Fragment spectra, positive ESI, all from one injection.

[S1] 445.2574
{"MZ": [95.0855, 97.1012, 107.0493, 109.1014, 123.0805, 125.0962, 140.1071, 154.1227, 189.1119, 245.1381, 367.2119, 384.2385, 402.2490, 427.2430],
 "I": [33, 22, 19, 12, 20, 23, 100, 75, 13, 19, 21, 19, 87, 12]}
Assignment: Losses from the precursor: C6H6 to 367.2119. Tentative composition C26H37O6+. This scan alone may not settle the call. Much of the strong signal is not assigned to this ion. Eluted at 3.3 min.

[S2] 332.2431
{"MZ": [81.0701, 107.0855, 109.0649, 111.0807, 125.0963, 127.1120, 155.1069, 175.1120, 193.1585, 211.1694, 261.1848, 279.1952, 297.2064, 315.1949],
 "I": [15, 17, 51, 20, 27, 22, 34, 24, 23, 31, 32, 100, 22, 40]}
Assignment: Losses from the precursor: H2O + NH3 to 297.2064. Ion C17H34NO5+, likely [M+NH4]+ of C17H30O5; structure open. Eluted at 3.3 min.

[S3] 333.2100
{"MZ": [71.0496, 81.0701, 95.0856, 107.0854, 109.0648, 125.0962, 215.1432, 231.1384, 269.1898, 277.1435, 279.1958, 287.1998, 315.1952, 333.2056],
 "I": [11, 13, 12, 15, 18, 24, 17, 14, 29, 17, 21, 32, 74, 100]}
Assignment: By mass alone: 107.0854 C8H11+, 95.0856 C7H11+, 81.0701 C6H9+, 71.0496 C4H7O+. No confident formula. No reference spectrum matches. Eluted at 3.3 min.

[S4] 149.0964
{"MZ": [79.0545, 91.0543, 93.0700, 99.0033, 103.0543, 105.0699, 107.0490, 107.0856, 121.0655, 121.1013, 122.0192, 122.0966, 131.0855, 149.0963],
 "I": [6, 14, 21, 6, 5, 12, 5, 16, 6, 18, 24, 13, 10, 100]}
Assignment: Losses from the precursor: H2O to 131.0855, C2H4 to 121.0655, C2H2O to 107.0856, C3H6 to 107.0490. The ion is C10H13O+. Eluted at 3.3 min.

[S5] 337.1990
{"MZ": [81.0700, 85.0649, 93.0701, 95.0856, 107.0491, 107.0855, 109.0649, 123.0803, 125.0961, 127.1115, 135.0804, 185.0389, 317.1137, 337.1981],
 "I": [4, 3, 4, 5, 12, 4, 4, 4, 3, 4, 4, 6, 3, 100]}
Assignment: By mass alone: 107.0855 C8H11+, 95.0856 C7H11+, 93.0701 C7H9+, 85.0649 C5H9O+, 81.0700 C6H9+. Tentative formulas, best first: C19H29O5+ (96% of fragment height). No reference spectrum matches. Eluted at 3.3 min.

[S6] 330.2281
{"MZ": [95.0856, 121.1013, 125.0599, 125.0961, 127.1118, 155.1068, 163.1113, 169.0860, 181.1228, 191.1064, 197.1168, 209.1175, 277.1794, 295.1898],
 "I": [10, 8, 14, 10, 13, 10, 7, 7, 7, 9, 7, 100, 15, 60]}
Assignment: Ion C17H32NO5+, likely [M+NH4]+ of C17H28O5; structure open. Eluted at 3.3 min.

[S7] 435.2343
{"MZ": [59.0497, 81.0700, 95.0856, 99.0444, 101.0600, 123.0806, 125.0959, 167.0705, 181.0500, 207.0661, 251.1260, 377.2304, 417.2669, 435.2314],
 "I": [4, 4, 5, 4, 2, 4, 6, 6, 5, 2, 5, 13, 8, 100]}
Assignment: By mass alone: 101.0600 C5H9O2+, 99.0444 C5H7O2+, 95.0856 C7H11+, 81.0700 C6H9+, 59.0497 C3H7O+. No confident formula. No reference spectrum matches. Eluted at 3.3 min.

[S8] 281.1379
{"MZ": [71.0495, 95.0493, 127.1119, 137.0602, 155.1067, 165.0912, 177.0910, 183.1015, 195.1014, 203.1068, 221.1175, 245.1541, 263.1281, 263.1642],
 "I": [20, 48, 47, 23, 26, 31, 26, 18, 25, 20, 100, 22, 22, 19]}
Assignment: Losses from the precursor: H2O to 263.1281, C2H4O2 to 221.1175. Fragments: 221.1175 C13H17O3+, 177.0910 C11H13O2+, 165.0912 C10H13O2+, 155.1067 C9H15O2+, 127.1119 C8H15O+, 95.0493 C6H7O+. Ion C15H21O5+, likely [M+H]+ of C15H20O5; structure open. Eluted at 3.3 min.
Structure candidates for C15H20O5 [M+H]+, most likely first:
- Phaseic acid, CC(C=CC1(O)C2(C)COC1(C)CC(=O)C2)=CC(=O)O, p=31%
- something else, p=69%

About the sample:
Species: Homo sapiens
MS platform: Q Exactive
Study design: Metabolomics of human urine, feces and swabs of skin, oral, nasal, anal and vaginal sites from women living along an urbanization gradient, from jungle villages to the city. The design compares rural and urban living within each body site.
Sample metadata: extract: ethanol-water (9:1); method: C18 positive ESI, Q Exactive; clinical group: healthy; material: nasal cavity
Dataset: Amerindians UrbanizationGradient
Tags: feces, urine, skin, urban
